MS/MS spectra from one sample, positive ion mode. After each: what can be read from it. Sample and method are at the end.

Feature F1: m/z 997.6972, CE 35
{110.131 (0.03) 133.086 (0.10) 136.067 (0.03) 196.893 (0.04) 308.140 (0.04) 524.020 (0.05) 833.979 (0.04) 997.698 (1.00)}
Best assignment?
Best ion formula, uncertain: C57H98NaO12+. This ion alone may not settle the call. Elutes at 263 s.

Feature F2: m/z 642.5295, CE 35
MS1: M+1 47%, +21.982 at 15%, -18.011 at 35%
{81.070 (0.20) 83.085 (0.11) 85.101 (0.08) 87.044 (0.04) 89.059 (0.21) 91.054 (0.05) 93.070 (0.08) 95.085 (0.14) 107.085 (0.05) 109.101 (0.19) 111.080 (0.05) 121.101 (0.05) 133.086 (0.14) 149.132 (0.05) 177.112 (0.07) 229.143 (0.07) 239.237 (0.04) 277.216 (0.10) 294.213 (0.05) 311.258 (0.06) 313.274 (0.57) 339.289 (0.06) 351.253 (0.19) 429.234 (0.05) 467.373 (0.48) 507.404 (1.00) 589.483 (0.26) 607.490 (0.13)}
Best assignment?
Best ion formula, uncertain: C37H72NO7+. Confidence 0.77. Elutes at 263 s.

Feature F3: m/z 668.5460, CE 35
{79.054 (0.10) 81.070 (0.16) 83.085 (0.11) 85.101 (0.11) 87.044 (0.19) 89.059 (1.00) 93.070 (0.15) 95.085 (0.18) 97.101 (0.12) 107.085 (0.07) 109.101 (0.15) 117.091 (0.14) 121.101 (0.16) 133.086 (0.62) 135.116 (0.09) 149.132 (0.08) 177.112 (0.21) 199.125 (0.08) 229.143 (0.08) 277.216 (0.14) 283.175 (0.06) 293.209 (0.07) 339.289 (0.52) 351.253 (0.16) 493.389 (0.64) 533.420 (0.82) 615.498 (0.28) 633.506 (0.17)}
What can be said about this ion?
Ion C39H74NO7+, likely [M+NH4]+ of C39H70O7; structure open. Confidence 0.79. The spectrum may be mixed. Elutes at 263 s.

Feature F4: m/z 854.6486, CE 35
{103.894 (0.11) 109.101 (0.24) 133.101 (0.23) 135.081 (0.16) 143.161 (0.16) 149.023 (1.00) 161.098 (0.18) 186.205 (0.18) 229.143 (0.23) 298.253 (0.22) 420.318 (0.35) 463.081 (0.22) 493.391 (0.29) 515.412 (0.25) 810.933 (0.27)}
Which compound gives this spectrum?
Ion C52H88NO8+, likely [2M+NH4]+ of C26H42O4; structure open. Likely class: Benzene and substituted derivatives. This ion alone may not settle the call. Confidence 0.72. Elutes at 264 s.

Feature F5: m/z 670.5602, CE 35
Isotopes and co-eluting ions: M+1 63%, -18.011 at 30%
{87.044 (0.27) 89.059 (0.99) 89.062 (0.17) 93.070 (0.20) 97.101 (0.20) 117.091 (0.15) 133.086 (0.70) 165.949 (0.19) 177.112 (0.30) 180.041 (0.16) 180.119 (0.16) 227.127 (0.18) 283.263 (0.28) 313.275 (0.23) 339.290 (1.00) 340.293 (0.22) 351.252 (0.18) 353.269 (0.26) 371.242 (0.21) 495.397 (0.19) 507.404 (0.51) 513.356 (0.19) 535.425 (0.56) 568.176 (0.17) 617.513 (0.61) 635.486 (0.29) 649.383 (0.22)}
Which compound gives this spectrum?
Best ion formula, uncertain: C39H76NO7+. Confidence 0.58. Elutes at 264 s.

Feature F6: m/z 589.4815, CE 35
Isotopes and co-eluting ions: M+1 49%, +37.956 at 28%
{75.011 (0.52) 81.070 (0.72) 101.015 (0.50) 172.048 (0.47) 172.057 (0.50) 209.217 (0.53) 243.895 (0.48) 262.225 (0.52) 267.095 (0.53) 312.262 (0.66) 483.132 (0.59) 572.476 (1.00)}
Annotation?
Composition C37H65O5+; not identified further. This scan alone may not settle the call. Much of the strong signal is not assigned to this ion. Elutes at 264 s.

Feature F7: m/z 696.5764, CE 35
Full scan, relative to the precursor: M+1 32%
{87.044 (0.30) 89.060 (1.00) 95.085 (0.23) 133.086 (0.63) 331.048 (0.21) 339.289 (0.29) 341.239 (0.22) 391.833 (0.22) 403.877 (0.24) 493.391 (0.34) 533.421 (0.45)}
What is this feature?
Best ion formula, uncertain: C41H78NO7+. Confidence 0.50. Elutes at 265 s.

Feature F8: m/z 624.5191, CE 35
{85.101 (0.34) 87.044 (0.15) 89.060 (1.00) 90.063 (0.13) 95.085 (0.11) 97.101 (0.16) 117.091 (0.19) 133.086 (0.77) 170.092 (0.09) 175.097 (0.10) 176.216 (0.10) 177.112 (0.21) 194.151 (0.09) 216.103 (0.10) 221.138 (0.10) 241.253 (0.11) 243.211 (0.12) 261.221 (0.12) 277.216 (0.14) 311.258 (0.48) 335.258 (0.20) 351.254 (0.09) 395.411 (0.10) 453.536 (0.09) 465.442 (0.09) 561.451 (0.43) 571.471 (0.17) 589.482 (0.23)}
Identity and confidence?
Best ion formula, uncertain: C37H70NO6+. The spectrum may be mixed. Elutes at 265 s.

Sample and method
Organism or sample type: Homo sapiens
MS platform: Obitrap ID-X Tribrid
Time: 2-10 days (fresh, pre-placement)
Clinical group: deceased body donor
Method: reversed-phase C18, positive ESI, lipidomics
Decomposition stage: Fresh
Material: tibial bone
Project: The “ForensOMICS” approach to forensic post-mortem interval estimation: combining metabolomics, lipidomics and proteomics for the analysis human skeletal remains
